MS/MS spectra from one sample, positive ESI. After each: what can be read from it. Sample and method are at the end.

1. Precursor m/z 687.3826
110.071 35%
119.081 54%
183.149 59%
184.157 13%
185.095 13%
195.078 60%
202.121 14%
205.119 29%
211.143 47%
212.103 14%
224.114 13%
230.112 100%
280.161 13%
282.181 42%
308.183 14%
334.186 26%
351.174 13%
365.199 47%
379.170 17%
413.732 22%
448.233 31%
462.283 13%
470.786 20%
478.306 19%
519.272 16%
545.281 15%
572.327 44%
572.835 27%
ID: Small ions: 119.081 C4H11N2O2+, 110.071 C5H8N3+. tR 3.4 min.

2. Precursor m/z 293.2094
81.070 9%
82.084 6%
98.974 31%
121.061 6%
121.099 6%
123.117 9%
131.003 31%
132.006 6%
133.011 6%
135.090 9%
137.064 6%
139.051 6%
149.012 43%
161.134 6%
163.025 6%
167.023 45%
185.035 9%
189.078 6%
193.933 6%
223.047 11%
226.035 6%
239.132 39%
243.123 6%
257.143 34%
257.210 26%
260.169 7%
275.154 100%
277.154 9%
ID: Best ion formula, uncertain: C18H29O3+. This scan alone may not settle the call. Some main peaks are unassigned, so the spectrum may be mixed. tR 6.4 min.

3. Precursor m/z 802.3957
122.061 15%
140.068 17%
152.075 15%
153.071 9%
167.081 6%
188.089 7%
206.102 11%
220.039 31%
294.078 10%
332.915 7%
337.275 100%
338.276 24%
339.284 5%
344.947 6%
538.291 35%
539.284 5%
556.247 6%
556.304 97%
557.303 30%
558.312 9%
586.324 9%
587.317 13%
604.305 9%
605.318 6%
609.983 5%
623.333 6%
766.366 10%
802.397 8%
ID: Small ions: 153.071 C12H9+, 122.061 C7H8NO+. tR 6.0 min.

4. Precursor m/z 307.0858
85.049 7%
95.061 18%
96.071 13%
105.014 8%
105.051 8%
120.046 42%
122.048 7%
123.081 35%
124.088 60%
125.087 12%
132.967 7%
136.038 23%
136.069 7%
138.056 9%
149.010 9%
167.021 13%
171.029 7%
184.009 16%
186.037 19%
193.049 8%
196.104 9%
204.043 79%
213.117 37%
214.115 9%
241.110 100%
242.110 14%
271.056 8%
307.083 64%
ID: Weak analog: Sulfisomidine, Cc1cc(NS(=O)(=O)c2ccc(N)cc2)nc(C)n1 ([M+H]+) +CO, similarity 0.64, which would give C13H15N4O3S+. Tentative formulas, best first: C13H15N4O3S+ 0.53. The first would be C13H14N4O3S as [M+H]+. Assuming C13H15N4O3S+: peaks explained: 241.110 C13H13N4O+, 186.037 C11H8NS+, 167.021 C5H3N4O3+, 138.056 C7H8NO2+, 123.081 C8H11O+, 95.061 C5H7N2+. tR 2.6 min.

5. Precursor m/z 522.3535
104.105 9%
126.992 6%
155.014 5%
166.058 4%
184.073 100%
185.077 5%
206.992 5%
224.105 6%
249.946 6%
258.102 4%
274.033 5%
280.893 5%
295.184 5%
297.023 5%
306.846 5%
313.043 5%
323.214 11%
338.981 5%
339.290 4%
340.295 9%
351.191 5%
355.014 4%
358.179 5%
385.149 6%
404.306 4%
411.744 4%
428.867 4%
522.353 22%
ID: Best ion formula, uncertain: C26H53NO7P+. Class: Glycerophospholipids. tR 6.7 min.
Annotated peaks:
- 184.073 C5H15NO4P+
- 224.105 C8H19NO4P+
- 339.290 C21H39O3+
- 522.353 C26H53NO7P+ precursor

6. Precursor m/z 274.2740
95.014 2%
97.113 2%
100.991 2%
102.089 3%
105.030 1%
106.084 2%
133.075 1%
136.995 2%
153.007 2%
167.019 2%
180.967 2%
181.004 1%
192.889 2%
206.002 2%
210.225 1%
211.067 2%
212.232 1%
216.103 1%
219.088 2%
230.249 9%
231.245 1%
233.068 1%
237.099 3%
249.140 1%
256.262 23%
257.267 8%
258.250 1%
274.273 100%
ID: C16H36NO2+; most likely C16H35NO2 as [M+H]+. No structure assigned. tR 5.3 min.

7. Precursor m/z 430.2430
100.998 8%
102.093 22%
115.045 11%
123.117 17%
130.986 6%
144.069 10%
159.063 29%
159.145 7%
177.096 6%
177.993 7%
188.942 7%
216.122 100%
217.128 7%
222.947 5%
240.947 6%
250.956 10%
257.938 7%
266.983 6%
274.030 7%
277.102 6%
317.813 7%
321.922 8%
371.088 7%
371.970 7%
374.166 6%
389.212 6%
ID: Best ion formula, uncertain: C21H36NO8+. tR 3.5 min.

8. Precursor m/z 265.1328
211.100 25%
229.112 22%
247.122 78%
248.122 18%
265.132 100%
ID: Best ion formula, uncertain: C17H17N2O+. This scan alone may not settle the call. tR 6.1 min.

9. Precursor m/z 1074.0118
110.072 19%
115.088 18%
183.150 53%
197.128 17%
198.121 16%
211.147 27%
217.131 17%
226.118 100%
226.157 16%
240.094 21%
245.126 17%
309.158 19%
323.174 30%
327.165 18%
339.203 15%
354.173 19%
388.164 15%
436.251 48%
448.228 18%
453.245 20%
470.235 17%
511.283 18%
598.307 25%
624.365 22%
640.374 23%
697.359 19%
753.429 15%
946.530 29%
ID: Small ions: 115.088 C5H11N2O+. tR 5.0 min.

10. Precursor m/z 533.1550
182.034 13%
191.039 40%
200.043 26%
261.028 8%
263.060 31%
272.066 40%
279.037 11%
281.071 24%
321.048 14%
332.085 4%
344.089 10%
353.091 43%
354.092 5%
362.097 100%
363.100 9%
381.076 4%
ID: Tentative formulas, best first: C20H29N4O11S+ 0.16. Losses from the precursor: C6H12O6 to 353.091. tR 0.4 min.

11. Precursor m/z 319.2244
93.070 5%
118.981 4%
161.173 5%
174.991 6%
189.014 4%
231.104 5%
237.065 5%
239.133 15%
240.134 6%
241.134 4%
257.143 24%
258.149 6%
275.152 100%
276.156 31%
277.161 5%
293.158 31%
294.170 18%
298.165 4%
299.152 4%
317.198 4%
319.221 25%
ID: Ion formula C18H32NaO3+; adduct and structure open. Another ion of the same compound would help confirm this. Some main peaks are unassigned, so the spectrum may be mixed. tR 7.0 min.

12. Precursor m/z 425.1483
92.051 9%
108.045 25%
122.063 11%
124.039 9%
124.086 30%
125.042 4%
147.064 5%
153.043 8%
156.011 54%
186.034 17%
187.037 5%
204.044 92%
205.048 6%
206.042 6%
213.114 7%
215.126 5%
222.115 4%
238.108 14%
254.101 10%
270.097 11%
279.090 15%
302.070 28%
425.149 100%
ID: C18H25N4O6S+; most likely C18H24N4O6S as [M+H]+. No structure assigned. Class: Benzene and substituted derivatives. tR 2.6 min.
Annotated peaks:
- 108.045 C6H6NO+
- 122.063 C4H12NOS+
- 124.039 C6H6NO2+
- 156.011 C6H6NO2S+
- 206.042 C5H8N3O6+
- 213.114 C12H13N4+
- 238.108 C12H16NO4+
- 270.097 C12H16NO6+
- 279.090 C11H19O6S+
- 302.070 C12H16NO6S+
- 425.149 C18H25N4O6S+ precursor
Candidates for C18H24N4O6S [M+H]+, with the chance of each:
- Cc1cc(C)nc(NS(=O)(=O)c2ccc(NC3OC(C)C(O)C(O)C3O)cc2)n1 (in silico): 0.22
- other: 0.78

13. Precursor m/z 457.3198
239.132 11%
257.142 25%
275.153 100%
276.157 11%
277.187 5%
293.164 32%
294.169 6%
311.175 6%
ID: Tentative formulas, best first: C24H46N2O4P+ 0.19. tR 7.0 min.

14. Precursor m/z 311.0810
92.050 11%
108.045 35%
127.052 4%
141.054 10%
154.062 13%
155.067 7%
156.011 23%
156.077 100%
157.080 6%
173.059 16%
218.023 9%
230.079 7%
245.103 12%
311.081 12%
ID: Likely Sulfadimethoxine, COc1cc(NS(=O)(=O)c2ccc(N)cc2)nc(OC)n1 (C12H14N4O4S, [M+H]+). Class: Benzene and substituted derivatives. tR 3.9 min.
Annotated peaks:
- 92.050 C6H6N+ (*c1ccc(N)cc1)
- 108.045 C6H6NO+
- 141.054 C7H9O3+
- 154.062 C6H8N3O2+ (*Nc1cc(OC)nc(OC)n1)
- 156.011 C6H6NO2S+ (*S(=O)(=O)c1ccc(N)cc1)
- 156.077 C6H10N3O2+ (*Nc1cc(OC)nc(OC)n1)
- 173.059 C9H7N3O+•
- 218.023 C6H8N3O4S+ (*S(=O)(=O)Nc1cc(OC)nc(OC)n1)
- 245.103 C12H13N4O2+ (H2O2S lost)
- 311.081 C12H15N4O4S+ precursor
Candidates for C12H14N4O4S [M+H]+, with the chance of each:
- Sulfadimethoxine, COc1cc(NS(=O)(=O)c2ccc(N)cc2)nc(OC)n1: 0.78
- sulphamoprine, COc1cc(OC)nc(NS(=O)(=O)c2ccc(N)cc2)n1: 0.09
- Sulfadoxine, COc1ncnc(NS(=O)(=O)c2ccc(N)cc2)c1OC: 0.05
- other: 0.08

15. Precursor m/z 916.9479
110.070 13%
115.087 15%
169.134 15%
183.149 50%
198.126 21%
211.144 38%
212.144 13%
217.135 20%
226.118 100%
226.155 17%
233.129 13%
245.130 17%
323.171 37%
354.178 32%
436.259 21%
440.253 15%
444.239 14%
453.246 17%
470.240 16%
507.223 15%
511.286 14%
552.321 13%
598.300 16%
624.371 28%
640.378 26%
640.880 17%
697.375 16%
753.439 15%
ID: Small ions: 169.134 C9H17N2O+, 115.087 C5H11N2O+. tR 5.1 min.

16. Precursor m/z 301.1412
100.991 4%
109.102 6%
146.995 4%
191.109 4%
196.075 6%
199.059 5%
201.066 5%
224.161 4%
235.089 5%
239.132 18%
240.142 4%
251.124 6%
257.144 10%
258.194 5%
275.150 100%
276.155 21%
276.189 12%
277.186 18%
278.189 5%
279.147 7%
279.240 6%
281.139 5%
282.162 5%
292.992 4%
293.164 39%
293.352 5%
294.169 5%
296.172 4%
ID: Ion formula C16H22NaO4+; adduct and structure open. Another ion of the same compound would help confirm this. Some main peaks are unassigned, so the spectrum may be mixed. tR 7.0 min.

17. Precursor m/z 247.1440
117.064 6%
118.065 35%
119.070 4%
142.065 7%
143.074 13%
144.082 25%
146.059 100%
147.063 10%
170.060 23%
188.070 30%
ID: Ion formula C14H19N2O2+; adduct and structure open. This scan alone may not settle the call. tR 1.3 min.
Annotated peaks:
- 118.065 C8H8N+
- 142.065 C10H8N+
- 143.074 C10H9N+•
- 144.082 C10H10N+
- 170.060 C11H8NO+ (C3H11NO lost)
- 188.070 C11H10NO2+ (C3H9N lost)

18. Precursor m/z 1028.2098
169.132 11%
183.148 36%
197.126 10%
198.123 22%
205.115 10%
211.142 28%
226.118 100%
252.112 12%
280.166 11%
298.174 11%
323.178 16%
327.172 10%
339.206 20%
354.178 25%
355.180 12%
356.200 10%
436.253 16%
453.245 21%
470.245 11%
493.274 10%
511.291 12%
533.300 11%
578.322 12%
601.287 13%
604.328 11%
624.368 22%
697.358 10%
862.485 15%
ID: No annotation. tR 5.1 min.

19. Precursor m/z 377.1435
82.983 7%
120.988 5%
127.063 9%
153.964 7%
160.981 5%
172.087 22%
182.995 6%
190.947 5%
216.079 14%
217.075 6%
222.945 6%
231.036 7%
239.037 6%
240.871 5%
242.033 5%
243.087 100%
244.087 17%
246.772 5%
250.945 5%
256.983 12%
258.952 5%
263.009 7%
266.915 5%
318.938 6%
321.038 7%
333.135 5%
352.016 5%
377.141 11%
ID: Tentatively Riboflavin, Cc1cc2nc3c(=O)[nH]c(=O)nc-3n(CC(O)C(O)C(O)CO)c2cc1C (C17H20N4O6, [M+H]+). Class: Pteridines and derivatives. tR 2.8 min.
Annotated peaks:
- 172.087 C10H10N3+
- 216.079 C13H12O3+•
- 231.036 C6H7N4O6+
- 243.087 C11H15O6+
Candidates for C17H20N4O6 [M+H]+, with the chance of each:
- Riboflavin, Cc1cc2nc3c(=O)[nH]c(=O)nc-3n(CC(O)C(O)C(O)CO)c2cc1C: 0.58
- other: 0.42

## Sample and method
Sample origin: Homo sapiens
Mass spectrometer: maXis
Study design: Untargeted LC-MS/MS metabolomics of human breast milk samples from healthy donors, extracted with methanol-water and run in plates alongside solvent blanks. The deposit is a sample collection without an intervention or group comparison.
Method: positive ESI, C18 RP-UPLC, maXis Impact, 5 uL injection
Clinical group: healthy
Material: breast milk
Extract: methanol-water (4:1)
Keywords: breast milk, GNPS, SEED CMI
